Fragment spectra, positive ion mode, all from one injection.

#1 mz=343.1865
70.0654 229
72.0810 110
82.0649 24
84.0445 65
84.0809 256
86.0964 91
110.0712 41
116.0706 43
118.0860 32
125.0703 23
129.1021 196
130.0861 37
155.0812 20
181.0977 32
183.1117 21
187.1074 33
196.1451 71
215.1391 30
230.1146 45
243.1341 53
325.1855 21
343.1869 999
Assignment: Tentative composition C16H27N2O6+. Another ion of the same compound would help confirm this. Confidence 0.50. Eluted at 29 s.
Peaks: 343.1869 C16H27N2O6+ precursor; 243.1341 C11H19N2O4+; 215.1391 C10H19N2O3+; 187.1074 C8H15N2O3+; 181.0977 C9H13N2O2+; 155.0812 C7H11N2O2+; 130.0861 C6H12NO2+; 129.1021 C6H13N2O+; 125.0703 C6H9N2O+; 118.0860 C5H12NO2+; 116.0706 C5H10NO2+; 86.0964 C5H12N+; 84.0809 C5H10N+; 84.0445 C4H6NO+; 82.0649 C5H8N+; 72.0810 C4H10N+; 70.0654 C4H8N+

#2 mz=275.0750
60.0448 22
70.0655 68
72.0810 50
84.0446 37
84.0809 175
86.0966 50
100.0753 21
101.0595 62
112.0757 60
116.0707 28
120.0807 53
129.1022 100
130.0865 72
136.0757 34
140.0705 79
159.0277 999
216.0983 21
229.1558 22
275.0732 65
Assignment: [M+Na]+ of C10H12N4O4; a weak lead is Deoxyinosine, O=c1[nH]cnc2c1ncn2C1CC(O)C(CO)O1 or something close to it. Class: Purine nucleosides. Confidence 0.60. Eluted at 29 s.
Peaks: 275.0732 C10H12N4NaO4+ precursor; 159.0277 C5H4N4NaO+; 140.0705 C7H10NO2+; 120.0807 C8H10N+; 112.0757 C6H10NO+; 101.0595 C5H9O2+; 84.0809 C5H10N+; 72.0810 C4H10N+; 70.0655 C4H8N+
Ranked candidates for C10H12N4O4 [M+Na]+: 46% Deoxyinosine, O=c1[nH]cnc2c1ncn2C1CC(O)C(CO)O1; 54% something else

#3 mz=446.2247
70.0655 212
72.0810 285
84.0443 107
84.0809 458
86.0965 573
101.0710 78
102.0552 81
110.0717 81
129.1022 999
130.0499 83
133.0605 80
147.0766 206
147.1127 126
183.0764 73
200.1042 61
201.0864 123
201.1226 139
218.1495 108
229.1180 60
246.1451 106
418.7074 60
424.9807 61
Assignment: Ion C18H32N5O8+, likely [M+H]+ of C18H31N5O8; structure open. Confidence 0.73. Eluted at 32 s.
Peaks: 246.1451 C10H20N3O4+; 229.1180 C10H17N2O4+; 218.1495 C9H20N3O3+; 201.1226 C9H17N2O3+; 201.0864 C8H13N2O4+; 183.0764 C8H11N2O3+; 147.1127 C6H15N2O2+; 147.0766 C5H11N2O3+; 133.0605 C4H9N2O3+; 130.0499 C5H8NO3+; 129.1022 C6H13N2O+; 110.0717 C5H8N3+; 102.0552 C4H8NO2+; 101.0710 C4H9N2O+; 86.0965 C5H12N+; 84.0809 C5H10N+; 84.0443 C4H6NO+; 72.0810 C4H10N+; 70.0655 C4H8N+

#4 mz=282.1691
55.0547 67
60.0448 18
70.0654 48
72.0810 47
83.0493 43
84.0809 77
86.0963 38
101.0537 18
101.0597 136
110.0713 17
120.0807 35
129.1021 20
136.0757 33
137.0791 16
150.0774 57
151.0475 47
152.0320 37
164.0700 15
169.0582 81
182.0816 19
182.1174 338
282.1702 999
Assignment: Tentative composition C15H24NO4+. Confidence 0.81. Eluted at 32 s.
Peaks: 282.1702 C15H24NO4+ precursor; 182.1174 C10H16NO2+; 182.0816 C9H12NO3+; 164.0700 C9H10NO2+; 136.0757 C8H10NO+; 120.0807 C8H10N+; 101.0597 C5H9O2+; 86.0963 C5H12N+; 84.0809 C5H10N+; 83.0493 C5H7O+; 72.0810 C4H10N+; 70.0654 C4H8N+; 60.0448 C2H6NO+; 55.0547 C4H7+

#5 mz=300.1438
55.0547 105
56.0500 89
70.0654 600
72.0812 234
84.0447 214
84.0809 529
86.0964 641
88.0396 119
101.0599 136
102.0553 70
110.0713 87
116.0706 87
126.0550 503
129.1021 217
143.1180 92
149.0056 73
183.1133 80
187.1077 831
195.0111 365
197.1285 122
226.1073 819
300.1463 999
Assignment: Small ions: 143.1180 C7H15N2O+, 129.1021 C6H13N2O+, 126.0550 C6H8NO2+, 116.0706 C5H10NO2+, 110.0713 C5H8N3+, 102.0553 C4H8NO2+, 101.0599 C5H9O2+, 88.0396 C3H6NO2+, 86.0964 C5H12N+, 84.0809 C5H10N+, 84.0447 C4H6NO+, 72.0812 C4H10N+, 70.0654 C4H8N+, 56.0500 C3H6N+, 55.0547 C4H7+. Commonly read as 86.0964 (leucine or isoleucine immonium), 84.0809 (lysine or pipecolate immonium), 84.0447 (glutamate or glutamine fragment), though other structures fit. No formula scored well. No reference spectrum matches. Eluted at 33 s.

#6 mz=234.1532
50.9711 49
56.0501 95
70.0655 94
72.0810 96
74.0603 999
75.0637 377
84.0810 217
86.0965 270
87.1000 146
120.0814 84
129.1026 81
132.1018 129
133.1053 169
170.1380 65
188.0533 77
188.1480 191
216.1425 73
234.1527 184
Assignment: [M+H]+ of C10H20N2O4; a weak lead is Ile-Thr, CCC(C)C(N)C(=O)NC(C(=O)O)C(C)O or something close to it. The selected precursor is its M+1 isotope peak. Confidence 0.50. Eluted at 38 s.

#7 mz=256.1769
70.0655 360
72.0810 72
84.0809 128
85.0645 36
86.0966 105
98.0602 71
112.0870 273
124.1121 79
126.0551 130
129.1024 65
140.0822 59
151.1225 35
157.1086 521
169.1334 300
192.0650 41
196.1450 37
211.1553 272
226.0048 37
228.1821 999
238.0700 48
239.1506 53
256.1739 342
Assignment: Tentative composition C11H22N5O2+. Confidence 0.66. Eluted at 39 s.
Peaks: 256.1739 C11H22N5O2+ precursor; 239.1506 C11H19N4O2+; 228.1821 C10H22N5O+; 211.1553 C10H19N4O+; 169.1334 C9H17N2O+; 157.1086 C6H13N4O+; 140.0822 C6H10N3O+; 129.1024 C6H13N2O+; 126.0551 C6H8NO2+; 124.1121 C8H14N+; 112.0870 C5H10N3+; 98.0602 C5H8NO+; 86.0966 C5H12N+; 84.0809 C5H10N+; 72.0810 C4H10N+; 70.0655 C4H8N+

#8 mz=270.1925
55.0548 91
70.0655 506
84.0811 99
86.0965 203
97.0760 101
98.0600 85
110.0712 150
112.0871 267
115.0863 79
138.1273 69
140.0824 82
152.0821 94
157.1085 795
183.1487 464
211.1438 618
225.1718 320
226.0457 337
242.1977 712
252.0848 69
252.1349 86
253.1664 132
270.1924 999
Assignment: [M+H]+ of C12H23N5O2; a weak lead is cyclo(L-Leu-Arg), CC(C)CC1NC(=O)C(CCCNC(=N)N)NC1=O or something close to it. Confidence 0.53. Eluted at 40 s.
Peaks: 270.1924 C12H24N5O2+ precursor; 253.1664 C12H21N4O2+; 242.1977 C11H24N5O+; 225.1718 C11H21N4O+; 211.1438 C11H19N2O2+; 183.1487 C10H19N2O+; 157.1085 C6H13N4O+; 152.0821 C7H10N3O+; 140.0824 C6H10N3O+; 138.1273 C9H16N+; 115.0863 C5H11N2O+; 112.0871 C5H10N3+; 110.0712 C5H8N3+; 98.0600 C5H8NO+; 97.0760 C5H9N2+; 86.0965 C5H12N+; 84.0811 C5H10N+; 70.0655 C4H8N+; 55.0548 C4H7+
Ranked candidates for C12H23N5O2 [M+H]+: 53% cyclo(L-Leu-Arg), CC(C)CC1NC(=O)C(CCCNC(=N)N)NC1=O; 5% CCC(C)C1NC(=O)C(CCCNC(=N)N)NC1=O (in silico); 42% something else

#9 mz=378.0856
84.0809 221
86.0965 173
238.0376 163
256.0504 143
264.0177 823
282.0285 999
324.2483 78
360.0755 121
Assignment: Mass differences fit H2O to 360.0755. Small ions: 86.0965 C5H12N+, 84.0809 C5H10N+. Commonly read as 86.0965 (leucine or isoleucine immonium), 84.0809 (lysine or pipecolate immonium), though other structures fit. Ranked ion formulas (unconfirmed): C17H17ClN3O5+ 0.10. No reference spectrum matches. Eluted at 42 s.

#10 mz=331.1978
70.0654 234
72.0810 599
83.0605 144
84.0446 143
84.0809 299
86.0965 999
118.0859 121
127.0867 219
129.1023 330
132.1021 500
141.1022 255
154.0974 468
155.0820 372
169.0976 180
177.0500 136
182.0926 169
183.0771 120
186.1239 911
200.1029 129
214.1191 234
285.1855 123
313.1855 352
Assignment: [M+H]+ of C14H26N4O5; a weak lead is Asn-Val-Val, CC(C)C(NC(=O)C(NC(=O)C(N)CC(N)=O)C(C)C)C(=O)O or something close to it. Class: Polypeptides. Confidence 0.51. Eluted at 43 s.
Peaks: 214.1191 C9H16N3O3+; 200.1029 C8H14N3O3+; 186.1239 C8H16N3O2+; 183.0771 C8H11N2O3+; 182.0926 C8H12N3O2+; 177.0500 C5H9N2O5+; 169.0976 C8H13N2O2+; 155.0820 C7H11N2O2+; 154.0974 C7H12N3O+; 141.1022 C7H13N2O+; 132.1021 C6H14NO2+; 129.1023 C6H13N2O+; 127.0867 C6H11N2O+; 118.0859 C5H12NO2+; 86.0965 C5H12N+; 84.0809 C5H10N+; 84.0446 C4H6NO+; 83.0605 C4H7N2+; 72.0810 C4H10N+; 70.0654 C4H8N+
Ranked candidates for C14H26N4O5 [M+H]+: 35% Asn-Val-Val, CC(C)C(NC(=O)C(NC(=O)C(N)CC(N)=O)C(C)C)C(=O)O; 4% Gln-Ala-Leu, CC(C)CC(NC(=O)C(C)NC(=O)C(N)CCC(N)=O)C(=O)O; 61% something else

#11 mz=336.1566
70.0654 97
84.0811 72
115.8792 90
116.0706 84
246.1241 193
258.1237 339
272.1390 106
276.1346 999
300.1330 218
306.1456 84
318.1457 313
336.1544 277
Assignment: Mass differences fit H2O to 318.1457, C2H4O2 to 276.1346. Small ions: 116.0706 C5H10NO2+, 84.0811 C5H10N+, 70.0654 C4H8N+. No formula scored well. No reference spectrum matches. Eluted at 59 s.

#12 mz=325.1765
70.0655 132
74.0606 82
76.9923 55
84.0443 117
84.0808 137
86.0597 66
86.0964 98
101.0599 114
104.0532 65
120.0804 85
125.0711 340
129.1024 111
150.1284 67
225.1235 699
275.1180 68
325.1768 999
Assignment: Small ions: 129.1024 C6H13N2O+, 125.0711 C6H9N2O+, 120.0804 C8H10N+, 101.0599 C5H9O2+, 86.0964 C5H12N+, 86.0597 C4H8NO+, 84.0808 C5H10N+, 84.0443 C4H6NO+, 74.0606 C3H8NO+, 70.0655 C4H8N+. Commonly read as 84.0808 (lysine or pipecolate immonium), 84.0443 (glutamate or glutamine fragment), 70.0655 (proline immonium), though other structures fit. Ranked ion formulas (unconfirmed): C16H25N2O5+ 0.08. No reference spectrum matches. Eluted at 60 s.

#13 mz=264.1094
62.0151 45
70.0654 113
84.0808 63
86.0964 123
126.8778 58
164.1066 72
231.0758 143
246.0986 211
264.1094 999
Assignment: Mass differences fit H2O to 246.0986. Small ions: 86.0964 C5H12N+, 84.0808 C5H10N+, 70.0654 C4H8N+. Commonly read as 86.0964 (leucine or isoleucine immonium), 84.0808 (lysine or pipecolate immonium), 70.0654 (proline immonium), though other structures fit. No formula scored well. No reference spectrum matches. Eluted at 62 s.

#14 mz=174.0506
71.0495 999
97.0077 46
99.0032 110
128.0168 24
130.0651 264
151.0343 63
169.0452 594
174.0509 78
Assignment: No formula scored well. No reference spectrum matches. Eluted at 64 s.

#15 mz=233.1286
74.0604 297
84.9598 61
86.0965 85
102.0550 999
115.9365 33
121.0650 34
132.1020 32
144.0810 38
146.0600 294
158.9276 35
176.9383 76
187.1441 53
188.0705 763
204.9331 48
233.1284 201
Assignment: Tentatively 2-(dimethylamino)-3-(1H-indol-3-yl)propanoic acid, CN(C)C(Cc1c[nH]c2ccccc12)C(=O)O (C13H16N2O2, [M+H]+). Class: Indoles and derivatives. Confidence 0.69. Eluted at 74 s.
Peaks: 233.1284 C13H17N2O2+ precursor; 188.0705 C11H10NO2+; 146.0600 C9H8NO+; 102.0550 C4H8NO2+; 86.0965 C5H12N+; 74.0604 C3H8NO+
Ranked candidates for C13H16N2O2 [M+H]+: 69% 2-(dimethylamino)-3-(1H-indol-3-yl)propanoic acid, CN(C)C(Cc1c[nH]c2ccccc12)C(=O)O; 31% something else

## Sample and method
Organism: Homo sapiens
Mass spectrometer: Q Exactive
Sample: clinical group: rheumatoid arthritis; treatment: Rox diet; material: feces; time: day 0 of diet
Study: Pilot Data - Human Rheumatoid arthritis
Accession: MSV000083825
